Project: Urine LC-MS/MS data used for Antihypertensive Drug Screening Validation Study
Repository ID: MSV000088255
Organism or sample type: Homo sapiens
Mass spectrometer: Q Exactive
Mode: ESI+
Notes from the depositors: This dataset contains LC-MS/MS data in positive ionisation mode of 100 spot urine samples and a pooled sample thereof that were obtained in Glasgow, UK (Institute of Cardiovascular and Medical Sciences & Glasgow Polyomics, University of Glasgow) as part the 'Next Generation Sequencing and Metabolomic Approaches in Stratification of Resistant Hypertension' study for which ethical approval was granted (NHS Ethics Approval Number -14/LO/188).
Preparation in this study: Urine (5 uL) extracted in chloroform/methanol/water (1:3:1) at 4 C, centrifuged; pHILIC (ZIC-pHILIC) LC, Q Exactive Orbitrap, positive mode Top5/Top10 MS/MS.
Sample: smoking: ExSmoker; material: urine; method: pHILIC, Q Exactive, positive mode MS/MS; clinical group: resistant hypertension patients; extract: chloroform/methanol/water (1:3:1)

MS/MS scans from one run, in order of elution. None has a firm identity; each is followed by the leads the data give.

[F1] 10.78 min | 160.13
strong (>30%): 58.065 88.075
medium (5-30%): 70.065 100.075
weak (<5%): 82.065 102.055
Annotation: Fragments with one fitting formula: 100.075 C5H10NO+, 88.075 C4H10NO+.

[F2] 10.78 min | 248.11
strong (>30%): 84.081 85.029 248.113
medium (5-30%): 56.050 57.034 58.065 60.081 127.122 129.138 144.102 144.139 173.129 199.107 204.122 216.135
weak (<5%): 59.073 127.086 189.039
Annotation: Fragments with one fitting formula: 127.122 C7H15N2+, 84.081 C5H10N+, 60.081 C3H10N+, 58.065 C3H8N+, 57.034 C3H5O+, 56.050 C3H6N+. Commonly read as 84.081 (lysine or pipecolate immonium), though other structures fit.

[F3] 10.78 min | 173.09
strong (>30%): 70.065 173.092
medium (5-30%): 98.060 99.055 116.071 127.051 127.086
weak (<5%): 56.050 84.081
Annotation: Fragments with one fitting formula: 127.051 C5H7N2O2+, 99.055 C4H7N2O+, 70.065 C4H8N+. Commonly read as 70.065 (proline immonium), though other structures fit.

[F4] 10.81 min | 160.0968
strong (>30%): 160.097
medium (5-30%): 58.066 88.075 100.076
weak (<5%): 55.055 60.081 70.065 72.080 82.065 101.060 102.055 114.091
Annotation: Fragments with one fitting formula: 114.091 C6H12NO+, 102.055 C4H8NO2+, 100.076 C5H10NO+, 88.075 C4H10NO+, 70.065 C4H8N+.

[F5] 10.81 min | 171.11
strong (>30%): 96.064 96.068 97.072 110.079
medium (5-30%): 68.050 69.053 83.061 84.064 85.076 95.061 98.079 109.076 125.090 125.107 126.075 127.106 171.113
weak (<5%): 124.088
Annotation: Fragments with one fitting formula: 95.061 C5H7N2+.

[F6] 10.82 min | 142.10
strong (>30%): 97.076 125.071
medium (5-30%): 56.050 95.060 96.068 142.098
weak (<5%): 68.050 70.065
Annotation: Unknown.

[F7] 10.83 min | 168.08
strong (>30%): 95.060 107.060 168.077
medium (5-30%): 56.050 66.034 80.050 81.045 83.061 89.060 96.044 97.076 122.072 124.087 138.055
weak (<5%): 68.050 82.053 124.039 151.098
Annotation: Fragments with one fitting formula: 89.060 C4H9O2+, 80.050 C5H6N+, 66.034 C4H4N+.

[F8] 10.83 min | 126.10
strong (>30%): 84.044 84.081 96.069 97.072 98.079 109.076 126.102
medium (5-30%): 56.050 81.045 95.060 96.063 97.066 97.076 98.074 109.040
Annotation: Unknown.

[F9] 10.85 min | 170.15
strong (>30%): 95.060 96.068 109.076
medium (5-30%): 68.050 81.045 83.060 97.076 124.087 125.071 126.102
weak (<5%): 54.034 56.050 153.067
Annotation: No confident match or formula.

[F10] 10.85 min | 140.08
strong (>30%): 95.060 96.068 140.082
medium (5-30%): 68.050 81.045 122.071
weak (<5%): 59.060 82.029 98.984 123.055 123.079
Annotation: Fragments with one fitting formula: 122.071 C6H8N3+, 95.060 C5H7N2+, 81.045 C4H5N2+, 68.050 C4H6N+.

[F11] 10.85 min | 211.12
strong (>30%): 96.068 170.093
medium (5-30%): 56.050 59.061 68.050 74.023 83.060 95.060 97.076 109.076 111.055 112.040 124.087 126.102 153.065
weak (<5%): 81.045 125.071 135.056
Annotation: Fragments with one fitting formula: 170.093 C7H12N3O2+, 126.102 C6H12N3+, 124.087 C6H10N3+, 112.040 C5H6NO2+, 111.055 C5H7N2O+, 109.076 C6H9N2+, 97.076 C5H9N2+, 95.060 C5H7N2+, 83.060 C4H7N2+, 74.023 C2H4NO2+, 68.050 C4H6N+, 59.061 C2H7N2+, 56.050 C3H6N+.

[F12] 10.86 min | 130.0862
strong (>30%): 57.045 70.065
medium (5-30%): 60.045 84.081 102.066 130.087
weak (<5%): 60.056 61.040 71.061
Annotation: Fragments with one fitting formula: 102.066 C3H8N3O+, 84.081 C5H10N+, 70.065 C4H8N+, 60.045 C2H6NO+, 57.045 C2H5N2+. Commonly read as 70.065 (proline immonium), though other structures fit.

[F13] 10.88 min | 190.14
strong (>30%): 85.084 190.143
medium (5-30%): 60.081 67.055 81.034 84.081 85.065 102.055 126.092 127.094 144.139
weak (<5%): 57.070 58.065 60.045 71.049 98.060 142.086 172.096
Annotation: Unassigned.

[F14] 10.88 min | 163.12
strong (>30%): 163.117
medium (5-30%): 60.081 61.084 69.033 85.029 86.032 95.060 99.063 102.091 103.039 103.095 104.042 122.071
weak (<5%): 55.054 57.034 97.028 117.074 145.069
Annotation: Fragments with one fitting formula: 102.091 C5H12NO+, 60.081 C3H10N+, 55.054 C4H7+.

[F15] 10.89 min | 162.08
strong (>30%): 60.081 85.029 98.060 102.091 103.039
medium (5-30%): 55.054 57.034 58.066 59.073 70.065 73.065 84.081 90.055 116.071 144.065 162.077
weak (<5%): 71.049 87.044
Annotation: Fragments with one fitting formula: 102.091 C5H12NO+, 84.081 C5H10N+, 70.065 C4H8N+, 60.081 C3H10N+, 58.066 C3H8N+, 55.054 C4H7+. Commonly read as 70.065 (proline immonium), though other structures fit.

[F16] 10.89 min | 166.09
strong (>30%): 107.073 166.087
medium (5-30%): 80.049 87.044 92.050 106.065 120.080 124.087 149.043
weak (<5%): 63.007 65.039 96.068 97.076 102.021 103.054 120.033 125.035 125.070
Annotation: No confident match or formula.

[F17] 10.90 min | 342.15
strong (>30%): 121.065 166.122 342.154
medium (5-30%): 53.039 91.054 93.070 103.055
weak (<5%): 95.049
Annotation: Fragments with one fitting formula: 121.065 C8H9O+, 103.055 C8H7+, 93.070 C7H9+, 91.054 C7H7+, 53.039 C4H5+. Commonly read as 91.054 (benzyl or tropylium), though other structures fit.

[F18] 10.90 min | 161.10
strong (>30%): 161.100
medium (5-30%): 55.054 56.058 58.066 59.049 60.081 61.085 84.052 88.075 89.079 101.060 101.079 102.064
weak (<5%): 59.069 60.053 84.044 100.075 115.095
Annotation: Composition C7H14NO3+; not identified further. What was isolated is the M+1 isotope of that ion.

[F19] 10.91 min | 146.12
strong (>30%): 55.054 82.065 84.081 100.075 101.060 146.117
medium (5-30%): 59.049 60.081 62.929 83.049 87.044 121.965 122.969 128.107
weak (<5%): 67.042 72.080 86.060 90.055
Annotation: Unassigned.

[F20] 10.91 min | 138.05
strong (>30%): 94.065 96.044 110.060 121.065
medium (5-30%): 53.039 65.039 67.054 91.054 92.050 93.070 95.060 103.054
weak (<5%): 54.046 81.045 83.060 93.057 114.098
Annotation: Fragments with one fitting formula: 93.070 C7H9+, 91.054 C7H7+, 67.054 C5H7+, 65.039 C5H5+. Commonly read as 91.054 (benzyl or tropylium), though other structures fit.

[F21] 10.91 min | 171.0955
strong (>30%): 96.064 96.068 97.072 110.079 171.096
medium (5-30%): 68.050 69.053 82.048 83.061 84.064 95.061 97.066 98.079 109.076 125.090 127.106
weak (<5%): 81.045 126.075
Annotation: Composition C7H12N3O2+; not identified further. What was isolated is the M+1 isotope of that ion.

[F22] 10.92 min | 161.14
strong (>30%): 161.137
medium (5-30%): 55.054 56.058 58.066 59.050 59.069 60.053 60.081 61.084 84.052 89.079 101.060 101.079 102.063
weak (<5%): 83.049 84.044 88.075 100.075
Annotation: Fragments with one fitting formula: 100.075 C5H10NO+, 88.075 C4H10NO+, 60.081 C3H10N+, 58.066 C3H8N+.

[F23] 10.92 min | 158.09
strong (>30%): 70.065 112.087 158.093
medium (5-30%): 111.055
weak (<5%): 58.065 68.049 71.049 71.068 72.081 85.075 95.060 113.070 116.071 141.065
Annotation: Unassigned.

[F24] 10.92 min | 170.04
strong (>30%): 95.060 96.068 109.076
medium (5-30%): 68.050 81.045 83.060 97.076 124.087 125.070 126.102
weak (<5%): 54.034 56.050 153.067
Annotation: Fragments with one fitting formula: 95.060 C5H7N2+, 81.045 C4H5N2+, 68.050 C4H6N+.

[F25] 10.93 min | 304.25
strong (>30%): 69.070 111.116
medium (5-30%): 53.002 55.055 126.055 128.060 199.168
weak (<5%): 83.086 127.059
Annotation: Fragments with one fitting formula: 111.116 C8H15+, 69.070 C5H9+.
